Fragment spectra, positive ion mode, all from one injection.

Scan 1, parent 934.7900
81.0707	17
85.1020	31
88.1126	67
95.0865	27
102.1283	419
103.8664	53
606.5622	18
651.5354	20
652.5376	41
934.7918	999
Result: The ion is C59H106NaO6+. The selected precursor is its M+1 isotope peak. The spectrum may be mixed. RT = 1000 s Energy setting: 25.

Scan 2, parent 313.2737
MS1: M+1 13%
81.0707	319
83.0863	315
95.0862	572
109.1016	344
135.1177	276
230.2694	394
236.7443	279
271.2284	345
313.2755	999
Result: Neutral losses: C3H6 to 271.2284. Tentative composition C19H37O3+. RT = 1005 s Energy setting: 25.

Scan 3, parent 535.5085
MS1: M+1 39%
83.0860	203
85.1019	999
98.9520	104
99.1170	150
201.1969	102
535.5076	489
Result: Tentative composition C35H67O3+. RT = 1007 s Energy setting: 25.

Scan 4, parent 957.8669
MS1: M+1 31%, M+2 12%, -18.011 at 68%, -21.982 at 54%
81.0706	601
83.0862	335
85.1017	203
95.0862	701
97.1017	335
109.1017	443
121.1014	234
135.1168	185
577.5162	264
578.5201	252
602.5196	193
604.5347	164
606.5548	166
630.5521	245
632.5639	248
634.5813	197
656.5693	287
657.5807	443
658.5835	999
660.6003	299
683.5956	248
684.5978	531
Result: The ion is C61H114NO6+. Likely class: Glycerolipids. The selected precursor is its M+1 isotope peak. RT = 1015 s Energy setting: 25.

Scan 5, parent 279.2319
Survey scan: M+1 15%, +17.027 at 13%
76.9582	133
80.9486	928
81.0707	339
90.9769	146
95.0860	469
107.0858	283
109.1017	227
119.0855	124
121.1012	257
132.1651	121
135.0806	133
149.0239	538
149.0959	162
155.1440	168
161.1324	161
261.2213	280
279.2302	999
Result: Low-mass fragments fit 155.1440 C10H19O+, 109.1017 C8H13+, 107.0858 C8H11+, 95.0860 C7H11+, 81.0707 C6H9+. RT = 1023 s Energy setting: 25.

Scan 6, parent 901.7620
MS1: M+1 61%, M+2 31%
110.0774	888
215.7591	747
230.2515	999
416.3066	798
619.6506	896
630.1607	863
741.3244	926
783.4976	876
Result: The ion is C55H106KO6+. This ion alone may not settle the call. Some main peaks are unassigned, so the spectrum may be mixed. RT = 1029 s Energy setting: 25.

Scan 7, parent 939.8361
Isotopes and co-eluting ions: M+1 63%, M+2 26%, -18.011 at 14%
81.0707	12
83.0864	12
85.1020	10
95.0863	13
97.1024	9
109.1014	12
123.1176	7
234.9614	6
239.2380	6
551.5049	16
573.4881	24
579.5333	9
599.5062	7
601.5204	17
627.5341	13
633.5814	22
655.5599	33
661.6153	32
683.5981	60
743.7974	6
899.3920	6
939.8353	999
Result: Tentative composition C59H112NaO6+. RT = 1037 s Energy setting: 25.

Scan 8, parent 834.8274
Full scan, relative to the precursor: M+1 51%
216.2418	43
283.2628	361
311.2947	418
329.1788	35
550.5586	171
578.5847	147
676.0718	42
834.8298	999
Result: Tentative composition C54H108NO4+. This ion alone may not settle the call. RT = 1040 s Energy setting: 25.

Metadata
Source: Homo sapiens
MS platform: Thermo Q Exactive Orbitrap
Run details: blank or medium control
Genotype: control shRNA (shNC)
Material: renal cancer cells
Extract: methanol-chloroform lipid extraction
Medium: DMEM with 10% fetal bovine serum
Method: positive ion mode
Strain: RCC4
Data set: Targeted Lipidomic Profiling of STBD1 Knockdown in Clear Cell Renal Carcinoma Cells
